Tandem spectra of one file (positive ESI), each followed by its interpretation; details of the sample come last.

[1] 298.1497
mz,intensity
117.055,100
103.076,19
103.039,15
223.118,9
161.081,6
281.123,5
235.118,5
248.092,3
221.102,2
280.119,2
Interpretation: Tentatively COC(=O)COCCOCCOCCOCC(=O)O (C11H20O8, [M+NH4]+). It comes off at 209 s.
Annotated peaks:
m/z 281.123 C11H21O8+ loss of NH3
m/z 235.118 C10H19O6+ loss of CH5NO2
m/z 223.118 C9H19O6+ loss of C2H5NO2
m/z 161.081 C7H13O4+
m/z 117.055 C5H9O3+
m/z 103.076 C5H11O2+
m/z 103.039 C4H7O3+
Chance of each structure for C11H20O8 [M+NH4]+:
COC(=O)COCCOCCOCCOCC(=O)O, p=57%
not listed, p=43%

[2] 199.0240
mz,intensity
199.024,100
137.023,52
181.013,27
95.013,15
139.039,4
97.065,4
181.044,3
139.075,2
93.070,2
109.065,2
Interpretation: Likely formula C8H6O6 ([M+H]+, ion C8H7O6+). It comes off at 209 s.
Annotated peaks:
m/z 199.024 C8H7O6+ (precursor)
m/z 181.013 C8H5O5+ loss of H2O
m/z 137.023 C7H5O3+ loss of CH2O3
m/z 95.013 C5H3O2+

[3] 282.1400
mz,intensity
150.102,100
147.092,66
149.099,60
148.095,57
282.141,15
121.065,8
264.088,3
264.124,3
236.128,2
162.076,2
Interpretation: By mass alone: 147.092 C9H11N2+. Formula: undetermined. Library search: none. It comes off at 199 s.

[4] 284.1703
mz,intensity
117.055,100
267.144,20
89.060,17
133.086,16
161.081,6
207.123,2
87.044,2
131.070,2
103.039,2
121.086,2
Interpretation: Tentatively COC(=O)COCCOCCOCCOCCO (C11H22O7, [M+NH4]+). It comes off at 196 s.
Annotated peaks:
m/z 267.144 C11H23O7+ loss of NH3
m/z 133.086 C6H13O3+
m/z 117.055 C5H9O3+
m/z 89.060 C4H9O2+
Chance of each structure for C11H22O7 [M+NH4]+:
COC(=O)COCCOCCOCCOCCO, p=69%
not listed, p=31%

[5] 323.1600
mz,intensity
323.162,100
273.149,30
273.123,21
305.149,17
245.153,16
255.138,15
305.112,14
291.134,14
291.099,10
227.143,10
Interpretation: Likely formula C16H22N2O5 ([M+H]+, ion C16H23N2O5+). A better scan would help confirm this. It comes off at 198 s.
Annotated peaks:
m/z 323.162 C16H23N2O5+ (precursor)
m/z 305.149 C16H21N2O4+ loss of H2O
m/z 291.134 C15H19N2O4+ loss of CH4O
m/z 273.123 C15H17N2O3+ loss of CH6O2

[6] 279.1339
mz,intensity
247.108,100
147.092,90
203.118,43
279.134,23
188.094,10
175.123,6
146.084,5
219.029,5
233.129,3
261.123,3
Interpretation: Tentatively alpha-ribazole, Cc1cc2ncn(C3OC(CO)C(O)C3O)c2cc1C (C14H18N2O4, [M+H]+). It comes off at 197 s.
Annotated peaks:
m/z 279.134 C14H19N2O4+ (precursor)
m/z 247.108 C13H15N2O3+ loss of CH4O
m/z 203.118 C12H15N2O+ loss of C2H4O3
m/z 175.123 C11H15N2+
m/z 147.092 C9H11N2+
Chance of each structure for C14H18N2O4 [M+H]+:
alpha-ribazole, Cc1cc2ncn(C3OC(CO)C(O)C3O)c2cc1C, p=68%
not listed, p=32%

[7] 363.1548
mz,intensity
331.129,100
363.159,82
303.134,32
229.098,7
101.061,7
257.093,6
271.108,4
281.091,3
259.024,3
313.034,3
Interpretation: Precursor loses CH4O to 331.129, C2H4O2 to 303.134. Formula candidates: C18H23N2O6+ (score 0.48, explains 76%). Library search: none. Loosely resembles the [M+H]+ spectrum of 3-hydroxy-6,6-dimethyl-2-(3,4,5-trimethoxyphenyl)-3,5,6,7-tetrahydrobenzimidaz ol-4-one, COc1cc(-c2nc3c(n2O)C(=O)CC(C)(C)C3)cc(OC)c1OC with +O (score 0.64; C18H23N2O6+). It comes off at 207 s.

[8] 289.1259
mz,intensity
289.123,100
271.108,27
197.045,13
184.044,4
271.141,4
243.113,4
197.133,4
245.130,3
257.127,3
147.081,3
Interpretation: Formula: undetermined. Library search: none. It comes off at 203 s.

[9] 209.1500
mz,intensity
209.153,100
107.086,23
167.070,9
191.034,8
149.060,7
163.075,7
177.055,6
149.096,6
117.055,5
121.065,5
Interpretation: Formula: undetermined. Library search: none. It comes off at 208 s.

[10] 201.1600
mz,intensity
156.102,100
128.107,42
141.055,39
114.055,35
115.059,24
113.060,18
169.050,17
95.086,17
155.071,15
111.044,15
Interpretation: Ion formula probably C10H21N2O2+. It comes off at 206 s.
Annotated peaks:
m/z 156.102 C8H14NO2+ loss of C2H7N
m/z 128.107 C7H14NO+ loss of C3H7NO
m/z 114.055 C5H8NO2+ loss of C5H13N
m/z 113.060 C6H9O2+ loss of C4H12N2
m/z 95.086 C7H11+

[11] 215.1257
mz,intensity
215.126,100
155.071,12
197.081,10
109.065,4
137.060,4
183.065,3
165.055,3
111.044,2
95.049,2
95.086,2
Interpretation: The ion is C9H20NaO4+. This ion alone may not settle the call. It comes off at 201 s.

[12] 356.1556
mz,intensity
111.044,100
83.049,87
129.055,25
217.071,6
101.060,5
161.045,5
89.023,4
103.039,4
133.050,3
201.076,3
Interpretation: Likely formula C13H22O10 ([M+NH4]+, ion C13H26NO10+). It comes off at 210 s.
Annotated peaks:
m/z 161.045 C6H9O5+
m/z 129.055 C6H9O3+
m/z 111.044 C6H7O2+
m/z 101.060 C5H9O2+
m/z 89.023 C3H5O3+
m/z 83.049 C5H7O+

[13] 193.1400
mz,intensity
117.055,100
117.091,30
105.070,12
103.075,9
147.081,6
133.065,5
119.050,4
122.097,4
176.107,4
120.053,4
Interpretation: Formula: undetermined. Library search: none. It comes off at 200 s.

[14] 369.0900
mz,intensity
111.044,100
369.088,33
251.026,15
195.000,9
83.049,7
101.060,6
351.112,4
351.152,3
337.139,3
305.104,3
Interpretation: By mass alone: 111.044 C6H7O2+, 101.060 C5H9O2+, 83.049 C5H7O+. Formula: undetermined. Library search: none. It comes off at 193 s.

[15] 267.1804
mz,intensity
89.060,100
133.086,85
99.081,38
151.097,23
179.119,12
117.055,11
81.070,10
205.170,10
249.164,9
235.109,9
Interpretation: Formula candidates: C12H27O6+ (score 0.61, explains 57%). Top candidate: [M+H]+ of C12H26O6. If C12H27O6+: main product ions: 151.097 C6H15O4+, 133.086 C6H13O3+, 117.055 C5H9O3+, 99.081 C6H11O+, 89.060 C4H9O2+, 81.070 C6H9+. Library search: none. It comes off at 211 s.

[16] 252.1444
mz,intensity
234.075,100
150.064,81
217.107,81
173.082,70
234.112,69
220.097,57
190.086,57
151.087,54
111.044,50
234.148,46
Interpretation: The ion is C10H22NO6+. A better scan would help confirm this. It comes off at 206 s.

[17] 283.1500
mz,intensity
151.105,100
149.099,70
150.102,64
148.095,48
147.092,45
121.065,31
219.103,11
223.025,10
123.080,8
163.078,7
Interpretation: Formula: undetermined. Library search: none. It comes off at 201 s.

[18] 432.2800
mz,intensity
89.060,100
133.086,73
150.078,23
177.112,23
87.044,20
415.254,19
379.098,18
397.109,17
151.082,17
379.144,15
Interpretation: Tentatively Nonaethylene glycol, OCCOCCOCCOCCOCCOCCOCCOCCOCCO (C18H38O10, [M+NH4]+). A better scan would help confirm this. It comes off at 207 s.
Annotated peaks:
m/z 415.254 C18H39O10+ loss of NH3
m/z 177.112 C8H17O4+
m/z 133.086 C6H13O3+
m/z 89.060 C4H9O2+
m/z 87.044 C4H7O2+
Chance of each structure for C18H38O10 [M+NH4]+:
Nonaethylene glycol, OCCOCCOCCOCCOCCOCCOCCOCCOCCO, p=63%
not listed, p=37%

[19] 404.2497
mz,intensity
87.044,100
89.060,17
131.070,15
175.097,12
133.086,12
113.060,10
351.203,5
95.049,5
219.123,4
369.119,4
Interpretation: Ion formula probably C16H38NO10+. This ion alone may not settle the call. It comes off at 199 s.
Annotated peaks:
m/z 351.203 C16H31O8+ loss of 2 H2O + NH3
m/z 175.097 C8H15O4+
m/z 133.086 C6H13O3+
m/z 131.070 C6H11O3+
m/z 113.060 C6H9O2+
m/z 95.049 C6H7O+
m/z 89.060 C4H9O2+
m/z 87.044 C4H7O2+

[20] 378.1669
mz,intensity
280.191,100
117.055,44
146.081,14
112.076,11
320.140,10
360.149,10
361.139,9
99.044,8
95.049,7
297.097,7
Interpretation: Precursor loses H3PO4 to 280.191. By mass alone: 146.081 C6H12NO3+, 117.055 C5H9O3+, 112.076 C6H10NO+, 99.044 C5H7O2+, 95.049 C6H7O+. Formula: undetermined. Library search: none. It comes off at 205 s.

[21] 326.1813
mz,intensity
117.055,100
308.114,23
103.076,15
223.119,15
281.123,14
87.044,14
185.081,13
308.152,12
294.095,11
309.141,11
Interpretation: Likely formula C13H24O8 ([M+NH4]+, ion C13H28NO8+). A better scan would help confirm this. It comes off at 204 s.
Annotated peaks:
m/z 281.123 C11H21O8+ loss of C2H7N
m/z 223.119 C9H19O6+
m/z 117.055 C5H9O3+
m/z 103.076 C5H11O2+
m/z 87.044 C4H7O2+

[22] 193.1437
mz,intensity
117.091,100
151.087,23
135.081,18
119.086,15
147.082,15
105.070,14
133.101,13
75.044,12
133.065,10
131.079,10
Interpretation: Likely formula C9H20O4 ([M+H]+, ion C9H21O4+). It comes off at 206 s.
Annotated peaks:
m/z 117.091 C6H13O2+ loss of C3H8O2
m/z 105.070 C8H9+ loss of CH12O4
m/z 75.044 C3H7O2+

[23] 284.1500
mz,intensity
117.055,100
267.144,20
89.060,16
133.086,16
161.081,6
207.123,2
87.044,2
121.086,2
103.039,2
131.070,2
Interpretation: Ion formula probably C14H22NO5+. This ion alone may not settle the call. It comes off at 199 s.
Annotated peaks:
m/z 161.081 C7H13O4+
m/z 133.086 C6H13O3+
m/z 117.055 C5H9O3+
m/z 89.060 C4H9O2+

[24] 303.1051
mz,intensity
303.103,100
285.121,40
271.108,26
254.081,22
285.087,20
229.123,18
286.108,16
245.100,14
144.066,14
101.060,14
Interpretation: Ion formula probably C11H20NaO8+. A better scan would help confirm this. It comes off at 210 s.

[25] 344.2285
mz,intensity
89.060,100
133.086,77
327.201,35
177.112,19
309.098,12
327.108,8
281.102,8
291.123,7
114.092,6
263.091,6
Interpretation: Likely heptaethylene glycol, OCCOCCOCCOCCOCCOCCOCCO or a close isomer (C14H30O8, [M+NH4]+). It comes off at 199 s.
Annotated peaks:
m/z 327.201 C14H31O8+ loss of NH3
m/z 177.112 C8H17O4+
m/z 133.086 C6H13O3+
m/z 89.060 C4H9O2+
Chance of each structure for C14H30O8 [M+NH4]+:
heptaethylene glycol, OCCOCCOCCOCCOCCOCCOCCO, p=14%
not listed, p=86%

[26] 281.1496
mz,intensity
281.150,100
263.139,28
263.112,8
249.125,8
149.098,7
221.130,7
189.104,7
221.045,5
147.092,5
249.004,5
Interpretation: Likely formula C14H20N2O4 ([M+H]+, ion C14H21N2O4+). It comes off at 190 s.
Annotated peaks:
m/z 281.150 C14H21N2O4+ (precursor)
m/z 263.139 C14H19N2O3+ loss of H2O
m/z 249.125 C13H17N2O3+ loss of CH4O
m/z 221.130 C12H17N2O2+ loss of C2H4O2
m/z 147.092 C9H11N2+

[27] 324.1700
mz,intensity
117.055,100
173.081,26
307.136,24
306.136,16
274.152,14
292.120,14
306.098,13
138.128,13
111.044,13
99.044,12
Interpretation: By mass alone: 173.081 C8H13O4+, 138.128 C9H16N+, 117.055 C5H9O3+, 111.044 C6H7O2+, 99.044 C5H7O2+. Formula: undetermined. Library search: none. It comes off at 190 s.

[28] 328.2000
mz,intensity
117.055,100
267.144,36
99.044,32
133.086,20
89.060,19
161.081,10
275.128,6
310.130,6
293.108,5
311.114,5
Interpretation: By mass alone: 133.086 C6H13O3+, 117.055 C5H9O3+, 99.044 C5H7O2+, 89.060 C4H9O2+. Possible markers: 133.086 (polyethylene glycol unit), 89.060 (polyethylene glycol unit). Formula: undetermined. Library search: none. It comes off at 200 s.

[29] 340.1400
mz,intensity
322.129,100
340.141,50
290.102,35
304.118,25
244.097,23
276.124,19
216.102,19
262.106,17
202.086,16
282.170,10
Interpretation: Ion formula probably C16H22NO7+. This ion alone may not settle the call. It comes off at 202 s.
Annotated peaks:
m/z 340.141 C16H22NO7+ (precursor)
m/z 322.129 C16H20NO6+ loss of H2O
m/z 304.118 C16H18NO5+ loss of 2 H2O
m/z 276.124 C15H18NO4+ loss of CH2O2 + H2O
m/z 244.097 C14H14NO3+ loss of C2H8O4
m/z 216.102 C13H14NO2+
m/z 202.086 C12H12NO2+

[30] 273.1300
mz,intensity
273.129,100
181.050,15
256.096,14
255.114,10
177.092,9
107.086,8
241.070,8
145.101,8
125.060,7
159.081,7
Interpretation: By mass alone: 107.086 C8H11+. Formula: undetermined. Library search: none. It comes off at 211 s.

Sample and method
Source given for the study: environmental samples
Mass spectrometer: Q Exactive
Study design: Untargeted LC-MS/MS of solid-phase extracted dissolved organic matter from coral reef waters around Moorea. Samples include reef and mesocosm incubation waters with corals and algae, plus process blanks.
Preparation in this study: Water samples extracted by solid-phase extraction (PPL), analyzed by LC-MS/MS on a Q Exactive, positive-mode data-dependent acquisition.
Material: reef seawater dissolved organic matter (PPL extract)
Extract: solid-phase extraction (PPL)
Setting: coral reef, Moorea
Project: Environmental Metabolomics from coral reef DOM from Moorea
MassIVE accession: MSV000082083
